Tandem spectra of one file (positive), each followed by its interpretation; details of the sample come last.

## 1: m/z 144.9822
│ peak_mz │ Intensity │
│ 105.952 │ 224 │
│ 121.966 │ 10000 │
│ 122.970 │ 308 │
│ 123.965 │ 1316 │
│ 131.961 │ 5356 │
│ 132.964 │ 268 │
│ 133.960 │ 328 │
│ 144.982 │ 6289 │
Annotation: Reads as inorganic or metal-containing ion. Estimated probability 0.80. Retention time: 7.9 min.

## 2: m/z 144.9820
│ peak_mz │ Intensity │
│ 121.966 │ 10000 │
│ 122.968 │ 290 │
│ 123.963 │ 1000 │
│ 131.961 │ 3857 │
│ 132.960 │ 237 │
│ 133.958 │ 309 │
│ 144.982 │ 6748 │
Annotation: Reads as inorganic or metal-containing ion. Estimated probability 0.80. Retention time: 7.9 min.

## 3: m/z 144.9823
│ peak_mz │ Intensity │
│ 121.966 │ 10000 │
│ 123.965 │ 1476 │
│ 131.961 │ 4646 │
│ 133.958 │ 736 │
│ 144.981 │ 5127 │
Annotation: Reads as inorganic or metal-containing ion. Estimated probability 0.80. Retention time: 7.9 min.

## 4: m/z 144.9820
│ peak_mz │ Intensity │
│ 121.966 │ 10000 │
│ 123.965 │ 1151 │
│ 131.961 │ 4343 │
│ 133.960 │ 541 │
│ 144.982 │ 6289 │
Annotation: Reads as inorganic or metal-containing ion. Estimated probability 0.80. Retention time: 7.9 min.

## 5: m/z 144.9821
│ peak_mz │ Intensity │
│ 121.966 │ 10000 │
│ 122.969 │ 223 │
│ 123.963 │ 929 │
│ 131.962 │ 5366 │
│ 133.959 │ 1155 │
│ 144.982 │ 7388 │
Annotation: Reads as inorganic or metal-containing ion. Estimated probability 0.80. Retention time: 7.9 min.

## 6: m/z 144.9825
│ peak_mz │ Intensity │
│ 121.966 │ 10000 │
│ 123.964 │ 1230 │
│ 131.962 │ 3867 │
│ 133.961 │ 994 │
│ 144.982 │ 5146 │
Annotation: Reads as inorganic or metal-containing ion. Estimated probability 0.80. Retention time: 7.9 min.

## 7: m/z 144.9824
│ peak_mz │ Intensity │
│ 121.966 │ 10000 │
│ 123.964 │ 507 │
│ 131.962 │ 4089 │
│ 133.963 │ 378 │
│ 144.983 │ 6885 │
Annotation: Reads as inorganic or metal-containing ion. Estimated probability 0.80. Retention time: 8.0 min.

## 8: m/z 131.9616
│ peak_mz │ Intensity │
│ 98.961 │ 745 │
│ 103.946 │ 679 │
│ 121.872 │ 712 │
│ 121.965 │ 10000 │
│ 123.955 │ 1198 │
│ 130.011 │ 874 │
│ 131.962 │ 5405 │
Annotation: Reads as inorganic or metal-containing ion. A better scan would help confirm this. Estimated probability 0.75. Retention time: 8.0 min.

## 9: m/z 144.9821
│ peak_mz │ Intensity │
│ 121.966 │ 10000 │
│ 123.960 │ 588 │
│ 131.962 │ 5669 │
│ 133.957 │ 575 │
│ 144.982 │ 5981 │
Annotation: Reads as inorganic or metal-containing ion. Estimated probability 0.80. Retention time: 8.0 min.

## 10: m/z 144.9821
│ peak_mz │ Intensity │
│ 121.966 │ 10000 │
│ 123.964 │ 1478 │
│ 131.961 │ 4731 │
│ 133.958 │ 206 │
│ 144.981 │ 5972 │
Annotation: Reads as inorganic or metal-containing ion. Estimated probability 0.80. Retention time: 8.0 min.

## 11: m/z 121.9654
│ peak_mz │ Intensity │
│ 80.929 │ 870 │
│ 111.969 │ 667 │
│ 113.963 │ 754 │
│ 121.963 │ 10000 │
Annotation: Reads as inorganic or metal-containing ion. A better scan would help confirm this. Estimated probability 0.69. Retention time: 8.0 min.

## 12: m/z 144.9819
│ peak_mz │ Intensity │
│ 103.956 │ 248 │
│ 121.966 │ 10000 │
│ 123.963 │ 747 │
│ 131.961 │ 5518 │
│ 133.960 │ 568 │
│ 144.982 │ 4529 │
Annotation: Reads as inorganic or metal-containing ion. Estimated probability 0.80. Retention time: 8.0 min.

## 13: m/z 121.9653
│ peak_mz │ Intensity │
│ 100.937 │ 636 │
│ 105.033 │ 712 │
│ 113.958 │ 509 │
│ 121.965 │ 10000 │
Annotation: Reads as inorganic or metal-containing ion. A better scan would help confirm this. Estimated probability 0.62. Retention time: 8.0 min.

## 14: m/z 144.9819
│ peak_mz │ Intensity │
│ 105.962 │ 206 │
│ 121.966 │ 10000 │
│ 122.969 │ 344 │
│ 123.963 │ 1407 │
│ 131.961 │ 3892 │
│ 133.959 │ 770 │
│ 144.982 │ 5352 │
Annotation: Reads as inorganic or metal-containing ion. Estimated probability 0.80. Retention time: 8.0 min.

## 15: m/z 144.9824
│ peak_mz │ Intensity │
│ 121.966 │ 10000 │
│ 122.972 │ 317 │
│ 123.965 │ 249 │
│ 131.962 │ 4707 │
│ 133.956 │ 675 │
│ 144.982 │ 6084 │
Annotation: Reads as inorganic or metal-containing ion. Estimated probability 0.80. Retention time: 8.0 min.

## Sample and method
Organism: Citrus sinensis
Instrument: maXis 4G
Material: leaf
Extract: ethanol
Strain: Valencia orange
Study: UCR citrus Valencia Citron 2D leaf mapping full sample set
